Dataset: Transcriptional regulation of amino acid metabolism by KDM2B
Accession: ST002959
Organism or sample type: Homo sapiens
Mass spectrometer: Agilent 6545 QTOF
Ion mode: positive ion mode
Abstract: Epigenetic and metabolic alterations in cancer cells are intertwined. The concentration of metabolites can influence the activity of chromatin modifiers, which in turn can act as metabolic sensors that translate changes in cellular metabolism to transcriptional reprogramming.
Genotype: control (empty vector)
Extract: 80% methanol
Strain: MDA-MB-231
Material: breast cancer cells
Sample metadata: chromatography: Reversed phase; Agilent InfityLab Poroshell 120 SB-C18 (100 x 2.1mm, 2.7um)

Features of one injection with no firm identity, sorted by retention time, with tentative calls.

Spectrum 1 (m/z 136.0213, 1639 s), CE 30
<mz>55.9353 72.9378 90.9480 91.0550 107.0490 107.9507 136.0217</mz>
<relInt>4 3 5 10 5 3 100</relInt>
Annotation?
Likely inorganic or metal-containing ion.

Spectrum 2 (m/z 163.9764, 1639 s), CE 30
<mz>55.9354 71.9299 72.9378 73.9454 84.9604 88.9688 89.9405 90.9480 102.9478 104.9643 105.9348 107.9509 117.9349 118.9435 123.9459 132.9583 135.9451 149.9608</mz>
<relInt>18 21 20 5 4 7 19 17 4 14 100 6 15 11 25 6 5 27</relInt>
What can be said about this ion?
Likely inorganic or metal-containing ion.

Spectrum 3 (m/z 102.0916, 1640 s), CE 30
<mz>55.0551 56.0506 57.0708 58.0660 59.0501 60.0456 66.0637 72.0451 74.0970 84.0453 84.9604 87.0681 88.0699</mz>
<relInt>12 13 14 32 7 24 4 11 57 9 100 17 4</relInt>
<ion>"C4H7+ loss of CH5NO" "C3H6N+ loss of C2H6O" "C4H9+ loss of CH3NO" "C3H8N+ loss of C2H4O" "C3H7O+ loss of C2H5N" "C2H6NO+ loss of C3H6" "" "C3H6NO+ loss of C2H6" "C4H12N+ loss of CO" "" "" "" ""</ion>
Which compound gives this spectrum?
Tentative composition C5H12NO+.

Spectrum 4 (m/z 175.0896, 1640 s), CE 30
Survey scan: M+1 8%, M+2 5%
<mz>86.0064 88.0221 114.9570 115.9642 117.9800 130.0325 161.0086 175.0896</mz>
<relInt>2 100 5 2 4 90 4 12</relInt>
<ion>"" "C3H6NS+ loss of C4H9NO" "" "" "" "C5H8NOS+ loss of C2H7N" "" "C7H15N2OS+ precursor"</ion>
Identity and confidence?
C7H15N2OS+; most likely C7H14N2OS as [M+H]+. No structure assigned.
Structure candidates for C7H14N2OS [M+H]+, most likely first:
  N,N-dimethylmorpholine-4-carbothioamide, CN(C)C(=S)N1CCOCC1 36%
  not listed 64%

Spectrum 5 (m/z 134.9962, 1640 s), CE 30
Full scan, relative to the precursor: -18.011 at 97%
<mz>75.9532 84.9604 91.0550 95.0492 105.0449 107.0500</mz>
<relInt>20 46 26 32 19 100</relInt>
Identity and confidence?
No annotation.

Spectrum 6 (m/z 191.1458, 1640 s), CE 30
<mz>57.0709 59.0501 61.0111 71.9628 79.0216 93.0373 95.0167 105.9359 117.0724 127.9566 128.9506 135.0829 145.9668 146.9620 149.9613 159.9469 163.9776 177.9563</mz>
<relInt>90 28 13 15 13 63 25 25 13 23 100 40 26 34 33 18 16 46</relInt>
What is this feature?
Not annotated.

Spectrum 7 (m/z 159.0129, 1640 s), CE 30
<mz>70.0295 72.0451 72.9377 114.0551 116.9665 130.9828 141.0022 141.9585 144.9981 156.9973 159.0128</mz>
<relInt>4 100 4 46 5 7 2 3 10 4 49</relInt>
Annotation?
Likely inorganic or metal-containing ion. A better scan would help confirm this.

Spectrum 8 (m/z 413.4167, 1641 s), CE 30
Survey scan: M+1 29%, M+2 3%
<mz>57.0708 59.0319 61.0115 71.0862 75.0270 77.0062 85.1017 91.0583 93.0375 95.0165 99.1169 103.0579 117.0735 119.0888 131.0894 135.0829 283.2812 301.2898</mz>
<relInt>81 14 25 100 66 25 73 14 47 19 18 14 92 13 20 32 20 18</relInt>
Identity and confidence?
Small ions: 99.1169 C7H15+, 85.1017 C6H13+, 71.0862 C5H11+.

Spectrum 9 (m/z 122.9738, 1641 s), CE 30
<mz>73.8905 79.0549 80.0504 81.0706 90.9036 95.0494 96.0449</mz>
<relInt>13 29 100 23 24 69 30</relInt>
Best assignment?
Unknown.

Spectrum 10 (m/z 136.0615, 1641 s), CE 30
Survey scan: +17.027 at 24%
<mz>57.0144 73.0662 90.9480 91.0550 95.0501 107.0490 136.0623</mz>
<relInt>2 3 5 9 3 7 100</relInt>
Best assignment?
Tentative composition C5H6N5+. Possibly formed in the source.

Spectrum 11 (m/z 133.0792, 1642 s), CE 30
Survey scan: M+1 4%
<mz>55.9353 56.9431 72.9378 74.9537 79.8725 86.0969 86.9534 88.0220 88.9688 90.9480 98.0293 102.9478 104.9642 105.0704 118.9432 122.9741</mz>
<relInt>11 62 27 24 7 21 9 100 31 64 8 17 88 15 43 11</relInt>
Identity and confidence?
Tentative composition C5H13N2S+. Much of the strong signal is not assigned to this ion.

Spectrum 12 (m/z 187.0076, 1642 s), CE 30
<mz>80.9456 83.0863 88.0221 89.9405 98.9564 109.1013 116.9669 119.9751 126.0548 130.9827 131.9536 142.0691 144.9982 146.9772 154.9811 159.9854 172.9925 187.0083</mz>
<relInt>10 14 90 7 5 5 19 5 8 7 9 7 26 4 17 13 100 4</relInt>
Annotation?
No confident match or formula. The spectrum may be mixed.

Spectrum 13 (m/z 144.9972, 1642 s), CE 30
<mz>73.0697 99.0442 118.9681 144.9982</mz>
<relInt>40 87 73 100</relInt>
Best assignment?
Likely inorganic or metal-containing ion. A better scan would help confirm this.

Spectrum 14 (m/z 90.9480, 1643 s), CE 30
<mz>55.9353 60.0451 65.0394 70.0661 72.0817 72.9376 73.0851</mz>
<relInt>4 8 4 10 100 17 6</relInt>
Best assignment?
Precursor loses H2O to 72.9376.

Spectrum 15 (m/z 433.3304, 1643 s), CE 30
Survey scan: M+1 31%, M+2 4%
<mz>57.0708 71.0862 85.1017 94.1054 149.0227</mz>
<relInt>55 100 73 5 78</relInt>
<ion>"C4H9+" "C5H11+" "C6H13+" "" ""</ion>
What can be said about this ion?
C27H45O4+; most likely C27H44O4 as [M+H]+. No structure assigned. Likely class: Benzene and substituted derivatives.
Structure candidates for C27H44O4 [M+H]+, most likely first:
  CC(C)CCCCCCCOC(=O)c1ccccc1C(=O)OCCCCCCC(C)C 14%
  2-O-decyl 1-O-nonyl benzene-1,2-dicarboxylate, CCCCCCCCCCOC(=O)c1ccccc1C(=O)OCCCCCCCCC 9%
  not listed 77%

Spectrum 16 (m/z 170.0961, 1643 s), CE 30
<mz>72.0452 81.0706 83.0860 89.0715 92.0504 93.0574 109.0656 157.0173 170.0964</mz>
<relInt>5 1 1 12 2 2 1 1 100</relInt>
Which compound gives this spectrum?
The ion is C12H12N+.

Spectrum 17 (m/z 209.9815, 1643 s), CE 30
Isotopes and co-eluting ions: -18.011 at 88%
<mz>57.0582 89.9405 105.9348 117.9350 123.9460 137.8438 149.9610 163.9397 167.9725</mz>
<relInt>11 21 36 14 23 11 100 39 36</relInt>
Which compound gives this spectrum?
Likely inorganic or metal-containing ion.

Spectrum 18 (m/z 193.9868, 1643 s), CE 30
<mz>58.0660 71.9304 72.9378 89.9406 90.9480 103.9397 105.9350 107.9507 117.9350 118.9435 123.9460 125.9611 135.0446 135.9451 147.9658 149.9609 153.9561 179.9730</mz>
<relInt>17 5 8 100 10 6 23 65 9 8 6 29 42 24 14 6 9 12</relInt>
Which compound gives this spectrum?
Likely inorganic or metal-containing ion.

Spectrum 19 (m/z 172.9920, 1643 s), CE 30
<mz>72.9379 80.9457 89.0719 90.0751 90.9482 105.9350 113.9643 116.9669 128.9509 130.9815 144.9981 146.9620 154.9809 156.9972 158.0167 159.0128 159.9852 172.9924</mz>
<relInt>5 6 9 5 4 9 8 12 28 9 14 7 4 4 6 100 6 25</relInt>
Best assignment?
Likely inorganic or metal-containing ion.

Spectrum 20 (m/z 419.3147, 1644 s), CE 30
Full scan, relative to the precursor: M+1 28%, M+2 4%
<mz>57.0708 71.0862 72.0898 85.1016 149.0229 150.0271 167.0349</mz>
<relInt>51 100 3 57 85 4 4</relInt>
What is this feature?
Small ions: 85.1016 C6H13+, 71.0862 C5H11+.

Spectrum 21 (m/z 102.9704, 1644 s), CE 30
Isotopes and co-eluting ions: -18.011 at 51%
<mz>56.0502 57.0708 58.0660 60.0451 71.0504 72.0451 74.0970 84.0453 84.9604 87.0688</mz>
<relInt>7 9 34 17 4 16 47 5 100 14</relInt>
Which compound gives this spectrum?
Precursor loses H2O to 84.9604.

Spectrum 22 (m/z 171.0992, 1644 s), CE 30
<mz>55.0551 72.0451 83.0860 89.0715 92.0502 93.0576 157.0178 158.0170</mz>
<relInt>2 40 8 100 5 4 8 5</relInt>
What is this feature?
The ion is C12H12N+. What was isolated is the M+1 isotope of that ion.

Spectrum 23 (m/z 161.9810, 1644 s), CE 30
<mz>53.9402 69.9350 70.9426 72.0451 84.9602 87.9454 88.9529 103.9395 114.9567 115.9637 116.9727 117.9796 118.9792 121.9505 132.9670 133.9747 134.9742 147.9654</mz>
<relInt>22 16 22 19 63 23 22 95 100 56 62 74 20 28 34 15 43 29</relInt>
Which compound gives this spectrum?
Likely inorganic or metal-containing ion.

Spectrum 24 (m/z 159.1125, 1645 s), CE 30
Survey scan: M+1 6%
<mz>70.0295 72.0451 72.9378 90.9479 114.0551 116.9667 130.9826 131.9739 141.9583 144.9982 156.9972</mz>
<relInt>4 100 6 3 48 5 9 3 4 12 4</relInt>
<ion>"" "C3H6NO+ loss of C4H9NO" "" "" "C5H8NO2+ loss of C2H7N" "" "" "" "" "" ""</ion>
What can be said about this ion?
[M+H]+ of C7H14N2O2; a weak lead is N,N-dimethylmorpholine-4-carboxamide, CN(C)C(=O)N1CCOCC1 or something close to it.
Structure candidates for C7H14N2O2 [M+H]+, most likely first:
  N,N-dimethylmorpholine-4-carboxamide, CN(C)C(=O)N1CCOCC1 48%
  not listed 52%

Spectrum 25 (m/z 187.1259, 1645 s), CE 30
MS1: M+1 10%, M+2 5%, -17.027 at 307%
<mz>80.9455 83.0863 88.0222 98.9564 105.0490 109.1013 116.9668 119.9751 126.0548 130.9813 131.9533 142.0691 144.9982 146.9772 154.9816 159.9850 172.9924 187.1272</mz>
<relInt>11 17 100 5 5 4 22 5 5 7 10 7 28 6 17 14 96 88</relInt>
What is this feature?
C9H19N2S+; most likely C9H18N2S as [M+H]+. No structure assigned.
